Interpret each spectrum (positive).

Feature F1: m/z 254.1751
254.1746 100 [C14H24NO3+ precursor], 236.1276 10, 236.0912 10, 208.0964 7, 236.1640 7 [C14H22NO2+ loss of H2O], 194.0807 7, 194.1171 6 [C11H16NO2+ loss of C3H8O], 176.0703 6, 222.0756 6, 180.1378 5 [C11H18NO+ loss of C3H6O2], 198.0803 5, 88.0389 5 [C3H6NO2+], 192.1015 5 [C11H14NO2+ loss of C3H10O], 204.1016 5, 148.0752 5, 176.1065 5 [C11H14NO+ loss of C3H10O2], 208.1328 5 [C12H18NO2+ loss of C2H6O], 162.0911 4, 210.1848 4 [C13H24NO+ loss of CO2], 150.0911 4 [C9H12NO+], 222.1120 4, 180.1015 4 [C10H14NO2+ loss of C4H10O], 84.0804 4 [C5H10N+], 166.0859 4 [C9H12NO2+ loss of C5H12O], 154.1222 4 [C9H16NO+], 93.0695 4 [C7H9+], 190.0857 3, 136.0754 3 [C8H10NO+]
Annotation: Ion formula probably C14H24NO3+. This scan alone may not settle the call. It comes off at 2.8 min.

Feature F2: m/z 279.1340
120.0802 100 [C8H10N+], 263.1383 95, 249.1225 61 [C13H17N2O3+ loss of CH2O], 150.0769 52, 263.1024 50 [C13H15N2O4+ loss of CH4], 221.1277 43 [C12H17N2O2+ loss of C2H2O2], 264.1221 42, 176.1062 39 [C11H14NO+], 249.0863 36 [C12H13N2O4+ loss of C2H6], 221.0918 34 [C11H13N2O3+ loss of C3H6O], 175.0747 32 [C11H11O2+], 235.1078 32 [C12H15N2O3+ loss of C2H4O], 147.0911 31 [C9H11N2+], 235.1434 31 [C13H19N2O2+ loss of CO2], 134.0807 28 [C5H12NO3+], 235.0952 27 [C13H15O4+ loss of CH4N2], 221.0549 27 [C10H9N2O4+ loss of C4H10], 236.1270 26 [C13H18NO3+ loss of HNCO], 147.0798 25 [C10H11O+], 264.0856 25, 203.1171 24 [C12H15N2O+ loss of C2H4O3], 161.0954 24 [C11H13O+], 194.1167 24 [C11H16NO2+ loss of C3H3NO2], 192.1010 24 [C11H14NO2+ loss of C3H5NO2], 124.0751 23 [C7H10NO+], 189.0901 23 [C12H13O2+ loss of C2H6N2O2], 207.1126 23 [C11H15N2O2+ loss of C3H4O2], 121.0642 23 [C8H9O+]
Annotation: C14H19N2O4+; most likely C14H18N2O4 as [M+H]+. No structure assigned. This scan alone may not settle the call. It comes off at 2.8 min.
Possible structures for C14H18N2O4 [M+H]+ (probability): alpha-ribazole, Cc1cc2ncn(C3OC(CO)C(O)C3O)c2cc1C (0.21); other (0.79)

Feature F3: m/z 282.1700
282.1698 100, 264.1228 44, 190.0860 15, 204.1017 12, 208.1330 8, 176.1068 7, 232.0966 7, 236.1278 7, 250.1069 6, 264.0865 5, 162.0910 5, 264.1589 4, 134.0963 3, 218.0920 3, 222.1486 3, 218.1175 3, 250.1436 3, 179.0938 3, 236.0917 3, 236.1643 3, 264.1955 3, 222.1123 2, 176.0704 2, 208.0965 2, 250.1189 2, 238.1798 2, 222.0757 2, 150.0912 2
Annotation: C15H24NO4+; most likely C15H23NO4 as [M+H]+. No structure assigned. It comes off at 2.8 min.

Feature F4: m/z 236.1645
236.1643 100 [C14H22NO2+ precursor], 163.1352 7 [C11H17N+•], 204.1017 7, 218.1174 5, 176.1067 5 [C11H14NO+ loss of C3H8O], 176.0703 3, 162.0912 3 [C10H12NO+ loss of C4H10O], 218.1537 3 [C14H20NO+ loss of H2O], 162.1276 3 [C11H16N+ loss of C3H6O2], 218.0808 3, 148.0755 2 [C9H10NO+ loss of C5H12O], 190.1223 2 [C12H16NO+ loss of C2H6O], 148.1118 2 [C10H14N+ loss of C4H8O2], 190.0859 2, 177.1508 2 [C12H19N+•], 176.1431 2 [C12H18N+ loss of C2H4O2], 194.0811 2, 190.1588 2 [C13H20N+ loss of CH2O2], 159.0649 1, 208.0967 1, 127.0387 1, 194.1173 1 [C11H16NO2+ loss of C3H6], 119.0853 1 [C9H11+], 221.1406 1, 160.0753 1, 133.1009 1 [C10H13+], 164.1068 1 [C10H14NO+ loss of C4H8O], 138.0545 1 [C7H8NO2+ loss of C7H14]
Annotation: C14H22NO2+; most likely C14H21NO2 as [M+H]+. No structure assigned. It comes off at 2.8 min.

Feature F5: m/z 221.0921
221.0919 100 [C11H13N2O3+ precursor], 178.0860 19 [C10H12NO2+ loss of HNCO], 196.0966 16, 203.1176 5, 147.0802 3 [C10H11O+ loss of CH2N2O2], 122.0962 3 [C8H12N+ loss of C3HNO3], 175.0752 3, 161.0594 3 [C10H9O2+ loss of CH4N2O], 105.0697 2 [C8H9+], 161.0959 2, 91.0540 2 [C7H7+], 133.0646 2 [C9H9O+ loss of C2H4N2O2], 176.1068 2, 119.0854 2 [C9H11+], 133.1010 2 [C10H13+ loss of CN2O3], 203.0700 2, 108.0442 1 [C6H6NO+], 175.1117 1, 147.0914 1 [C9H11N2+ loss of C2H2O3], 161.0706 1 [C9H9N2O+ loss of C2H4O2], 175.0863 1 [C10H11N2O+ loss of CH2O2], 193.0857 1, 189.1019 1, 131.0854 1 [C10H11+ loss of CH2N2O3], 203.1064 1, 179.0813 1 [C9H11N2O2+ loss of C2H2O], 203.0813 1 [C11H11N2O2+ loss of H2O], 129.0696 1 [C10H9+ loss of CH4N2O3]
Annotation: Ion formula probably C11H13N2O3+. It comes off at 2.8 min.

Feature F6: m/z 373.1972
373.1967 100 [C17H29N2O7+ precursor], 227.1386 14 [C11H19N2O3+], 271.1286 12 [C12H19N2O5+], 314.1832 8 [C15H26N2O5+•], 358.1732 6 [C16H26N2O7+•], 129.1019 4 [C6H13N2O+], 186.0996 4, 129.0906 4 [C7H13O2+], 355.1236 2, 230.0894 2 [C9H14N2O5+•], 86.0960 2 [C5H12N+], 73.0645 2 [C4H9O+], 200.1148 1, 69.0696 1 [C5H9+], 111.0438 1 [C6H7O2+], 309.1129 1, 356.1361 1, 215.1388 1 [C10H19N2O3+], 84.0805 1 [C5H10N+], 338.1297 1, 149.0594 1 [C9H9O2+], 355.1498 1, 70.0648 1 [C4H8N+], 72.0804 1 [C4H10N+], 203.0699 1 [C12H11O3+], 239.1059 1 [C16H15O2+], 299.1262 1, 137.0596 1 [C8H9O2+]
Annotation: Ion formula probably C17H29N2O7+. It comes off at 2.9 min.

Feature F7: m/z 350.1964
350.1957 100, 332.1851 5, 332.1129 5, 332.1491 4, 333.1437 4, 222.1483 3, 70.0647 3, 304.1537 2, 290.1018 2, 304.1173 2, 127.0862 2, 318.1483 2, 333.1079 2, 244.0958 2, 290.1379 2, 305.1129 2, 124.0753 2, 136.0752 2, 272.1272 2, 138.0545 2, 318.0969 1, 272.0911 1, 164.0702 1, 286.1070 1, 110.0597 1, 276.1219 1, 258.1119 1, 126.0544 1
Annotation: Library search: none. No confident formula. Losses from the precursor: H2O to 332.1851, C2H6O to 304.1537. Low-mass fragments fit 138.0545 C7H8NO2+, 136.0752 C8H10NO+, 127.0862 C6H11N2O+, 126.0544 C6H8NO2+, 124.0753 C7H10NO+, 110.0597 C6H8NO+, 70.0647 C4H8N+. It comes off at 2.8 min.

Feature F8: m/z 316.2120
102.0909 100 [C5H12NO+], 103.0943 41, 124.1198 20, 123.1164 17 [C9H15+], 81.0695 7 [C6H9+], 62.0598 7 [C2H8NO+], 115.0386 5 [C5H7O3+], 84.0803 4, 128.1066 4, 82.0729 3, 116.0419 2, 129.1100 2, 185.1725 2
Annotation: C16H30NO5+; most likely C16H29NO5 as [M+H]+. No structure assigned. Class: Fatty Acyls. It comes off at 2.9 min.
Possible structures for C16H29NO5 [M+H]+ (probability): COC(=O)CCC(=O)OCCN1C(C)(C)CC(O)CC1(C)C (0.11); CC1(C)CC(OC(=O)CCCC(=O)O)CC(C)(C)N1CCO (in silico) (0.03); COC(=O)CCC(=O)OC1CC(C)(C)N(CCO)C(C)(C)C1 (in silico) (0.03); other (0.83)

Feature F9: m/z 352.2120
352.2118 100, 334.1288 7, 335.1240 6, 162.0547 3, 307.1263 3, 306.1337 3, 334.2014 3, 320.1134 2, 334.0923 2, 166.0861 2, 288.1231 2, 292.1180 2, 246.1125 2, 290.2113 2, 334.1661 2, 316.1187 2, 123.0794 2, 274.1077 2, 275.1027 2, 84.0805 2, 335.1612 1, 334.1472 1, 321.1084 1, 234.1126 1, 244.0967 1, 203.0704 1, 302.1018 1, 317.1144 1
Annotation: Ion formula probably C19H30NO5+. This ion alone may not settle the call. It comes off at 2.8 min.

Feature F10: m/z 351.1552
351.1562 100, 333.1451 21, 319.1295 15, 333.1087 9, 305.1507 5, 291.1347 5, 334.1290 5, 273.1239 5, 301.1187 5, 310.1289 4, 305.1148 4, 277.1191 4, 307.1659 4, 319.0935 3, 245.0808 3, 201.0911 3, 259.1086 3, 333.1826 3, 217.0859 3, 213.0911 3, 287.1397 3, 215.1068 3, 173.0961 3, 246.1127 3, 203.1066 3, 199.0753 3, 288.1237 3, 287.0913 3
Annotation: Composition C17H23N2O6+; not identified further. It comes off at 2.9 min.

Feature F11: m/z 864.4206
187.1076 100 [C8H15N2O3+], 330.1663 58, 864.4216 57 [C36H62N7O17+ precursor], 761.3584 38, 544.2625 37 [C25H40N2O11+•], 142.0861 34 [C7H12NO2+], 647.3266 22 [C31H51O14+], 473.2251 21, 401.2038 18 [C19H31NO8+•], 138.0548 17 [C7H8NO2+], 144.0654 17 [C6H10NO3+], 729.3328 16, 253.1184 16, 361.2082 15 [C15H29N4O6+], 504.2679 14, 301.1398 14, 832.3954 13, 312.1555 9, 186.0761 8, 168.0653 7 [C8H10NO3+], 126.0547 7 [C6H8NO2+], 161.0918 7 [C6H13N2O3+], 116.0702 7 [C5H10NO2+], 658.2965 6 [C33H44N3O11+], 329.1340 5 [C14H21N2O7+], 690.3216 5 [C34H48N3O12+], 526.2526 4, 160.0964 4 [C7H14NO3+]
Annotation: C36H62N7O17+; most likely C36H61N7O17 as [M+H]+. No structure assigned. Class: Carboxylic acids and derivatives. It comes off at 2.9 min.

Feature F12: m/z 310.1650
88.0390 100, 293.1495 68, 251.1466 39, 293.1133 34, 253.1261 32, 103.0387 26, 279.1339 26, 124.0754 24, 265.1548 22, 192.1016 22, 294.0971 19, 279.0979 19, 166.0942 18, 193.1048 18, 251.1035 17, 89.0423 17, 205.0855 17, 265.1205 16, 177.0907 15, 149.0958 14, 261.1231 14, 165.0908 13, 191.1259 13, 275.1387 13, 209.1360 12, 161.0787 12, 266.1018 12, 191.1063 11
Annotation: Ion formula probably C16H24NO5+. This scan alone may not settle the call. Much of the strong signal is not assigned to this ion. It comes off at 2.9 min.

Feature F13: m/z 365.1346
365.1342 100 [C17H21N2O7+ precursor], 347.1233 26 [C17H19N2O6+ loss of H2O], 305.1129 20 [C15H17N2O5+ loss of C2H4O2], 347.1599 18, 333.1077 13 [C16H17N2O6+ loss of CH4O], 333.1442 9, 319.1296 7, 303.1337 7 [C16H19N2O4+ loss of CH2O3], 315.1332 5, 320.1128 5 [C16H18NO6+ loss of CH3NO], 287.1027 5 [C15H15N2O4+ loss of C2H6O3], 329.1131 5 [C17H17N2O5+ loss of 2 H2O], 305.1493 4, 319.1650 4, 348.1082 4 [C17H18NO7+ loss of NH3], 273.1117 4 [C16H17O4+ loss of CH4N2O3], 231.1012 4 [C14H15O3+], 315.0969 4 [C16H15N2O5+ loss of CH6O2], 301.1059 4, 201.0906 4 [C13H13O2+], 227.1063 4 [C15H15O2+], 227.0702 3 [C14H11O3+], 229.0854 3 [C14H13O3+], 213.0906 3 [C14H13O2+], 124.0754 3 [C7H10NO+], 291.1337 3 [C15H19N2O4+ loss of C2H2O3], 185.0962 3 [C13H13O+], 83.0488 3 [C5H7O+]
Annotation: Ion formula probably C17H21N2O7+. It comes off at 2.8 min.

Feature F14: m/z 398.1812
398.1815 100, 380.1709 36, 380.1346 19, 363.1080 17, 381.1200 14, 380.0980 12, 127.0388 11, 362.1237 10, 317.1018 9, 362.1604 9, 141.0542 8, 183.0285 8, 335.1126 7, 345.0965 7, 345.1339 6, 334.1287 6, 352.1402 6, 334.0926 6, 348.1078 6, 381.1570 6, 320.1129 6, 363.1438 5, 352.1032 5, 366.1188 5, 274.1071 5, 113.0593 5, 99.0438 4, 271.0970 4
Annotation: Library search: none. No confident formula. Losses from the precursor: H2O to 380.1709, H2O + NH3 to 363.1438, 2 H2O to 362.1604. Low-mass fragments fit 141.0542 C7H9O3+, 127.0388 C6H7O3+, 113.0593 C6H9O2+, 99.0438 C5H7O2+. It comes off at 2.8 min.

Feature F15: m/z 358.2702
358.2696 100 [C18H36N3O4+ precursor], 228.1589 27 [C12H22NO3+], 114.0910 24 [C6H12NO+], 245.1856 20 [C12H25N2O3+], 341.2432 12 [C18H33N2O4+ loss of NH3], 227.1748 11 [C12H23N2O2+], 323.1118 10, 277.1067 8, 195.1221 8, 340.1740 7, 305.1016 7, 340.2593 7 [C18H34N3O3+ loss of H2O], 132.1016 7 [C6H14NO2+], 130.0858 7 [C6H12NO2+], 89.0593 6, 96.0803 6 [C6H10N+], 70.0648 6 [C4H8N+], 340.1016 5, 88.0390 5 [C3H6NO2+], 295.1169 5, 129.0540 5 [C6H9O3+], 133.0855 5, 209.1642 5 [C12H21N2O+], 341.1220 5, 231.1013 4, 323.0757 4, 87.0437 4 [C4H7O2+], 312.1068 4
Annotation: [M+H]+ of C18H35N3O4; best candidate, uncertain: 6-[6-(6-aminohexanoylamino)hexanoylamino]hexanoic acid, NCCCCCC(=O)NCCCCCC(=O)NCCCCCC(=O)O. It comes off at 2.8 min.
Possible structures for C18H35N3O4 [M+H]+ (probability): 6-[6-(6-aminohexanoylamino)hexanoylamino]hexanoic acid, NCCCCCC(=O)NCCCCCC(=O)NCCCCCC(=O)O (0.51); other (0.49)

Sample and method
Instrument: Orbitrap Fusion Lumos
Study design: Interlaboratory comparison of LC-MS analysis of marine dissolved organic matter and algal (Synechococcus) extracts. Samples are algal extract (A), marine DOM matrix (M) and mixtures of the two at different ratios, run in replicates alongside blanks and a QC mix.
Run details: material: marine dissolved organic matter; method: positive mode, MS2, Orbitrap Fusion Lumos
Dataset: DOM LCMS-Interlab Study 2021 Lab5, version 2
